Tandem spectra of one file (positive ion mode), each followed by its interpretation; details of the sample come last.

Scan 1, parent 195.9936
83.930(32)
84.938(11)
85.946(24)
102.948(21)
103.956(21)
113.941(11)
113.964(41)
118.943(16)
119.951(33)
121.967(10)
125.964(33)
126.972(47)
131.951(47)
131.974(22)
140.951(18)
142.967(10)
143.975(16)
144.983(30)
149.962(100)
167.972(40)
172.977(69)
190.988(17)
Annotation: Reads as inorganic or metal-containing ion. Elutes at 33 s.

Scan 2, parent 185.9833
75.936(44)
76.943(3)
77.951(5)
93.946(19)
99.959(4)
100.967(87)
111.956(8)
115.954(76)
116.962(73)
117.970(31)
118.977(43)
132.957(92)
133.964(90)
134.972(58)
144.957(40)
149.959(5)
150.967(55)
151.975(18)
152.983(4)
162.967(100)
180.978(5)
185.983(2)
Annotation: Reads as inorganic or metal-containing ion. Elutes at 34 s.

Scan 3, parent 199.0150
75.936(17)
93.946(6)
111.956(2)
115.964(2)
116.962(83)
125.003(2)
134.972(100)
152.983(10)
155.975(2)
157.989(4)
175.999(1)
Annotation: Reads as inorganic or metal-containing ion. Elutes at 34 s.

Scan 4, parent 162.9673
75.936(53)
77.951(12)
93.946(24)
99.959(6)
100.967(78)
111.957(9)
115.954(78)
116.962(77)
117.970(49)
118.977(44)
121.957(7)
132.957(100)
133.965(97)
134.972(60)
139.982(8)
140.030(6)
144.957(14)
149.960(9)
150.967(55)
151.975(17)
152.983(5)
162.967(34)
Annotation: Reads as inorganic or metal-containing ion. Elutes at 34 s.

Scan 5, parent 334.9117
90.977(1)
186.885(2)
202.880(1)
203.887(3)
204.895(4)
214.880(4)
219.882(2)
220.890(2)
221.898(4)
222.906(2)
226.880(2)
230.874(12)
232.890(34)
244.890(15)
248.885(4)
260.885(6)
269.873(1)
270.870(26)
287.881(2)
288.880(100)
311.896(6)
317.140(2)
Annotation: Reads as inorganic or metal-containing ion. Elutes at 35 s.

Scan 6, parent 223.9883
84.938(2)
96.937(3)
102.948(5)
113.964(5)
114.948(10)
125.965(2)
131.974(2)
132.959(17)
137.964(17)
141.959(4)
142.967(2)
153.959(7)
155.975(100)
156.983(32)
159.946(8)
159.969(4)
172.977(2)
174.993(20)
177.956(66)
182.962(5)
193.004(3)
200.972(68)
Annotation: Reads as inorganic or metal-containing ion. Elutes at 35 s.

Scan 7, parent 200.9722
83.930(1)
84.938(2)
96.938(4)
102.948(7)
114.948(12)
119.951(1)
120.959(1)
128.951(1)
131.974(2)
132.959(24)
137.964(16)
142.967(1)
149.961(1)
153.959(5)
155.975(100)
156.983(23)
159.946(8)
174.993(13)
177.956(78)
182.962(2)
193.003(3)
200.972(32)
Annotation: Reads as inorganic or metal-containing ion. Elutes at 35 s.

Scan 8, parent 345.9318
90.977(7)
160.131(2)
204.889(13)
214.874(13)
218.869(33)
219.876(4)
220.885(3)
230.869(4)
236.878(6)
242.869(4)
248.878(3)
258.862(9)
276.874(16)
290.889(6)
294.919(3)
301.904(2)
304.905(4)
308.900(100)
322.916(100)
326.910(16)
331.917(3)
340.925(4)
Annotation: Reads as inorganic or metal-containing ion. Elutes at 36 s.

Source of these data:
Acquired on: Q Exactive
Run type: blank
Method: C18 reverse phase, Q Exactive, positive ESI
Data set: Lab ETNP 2017 and 2018
Keywords: DOM, marine metabolomes
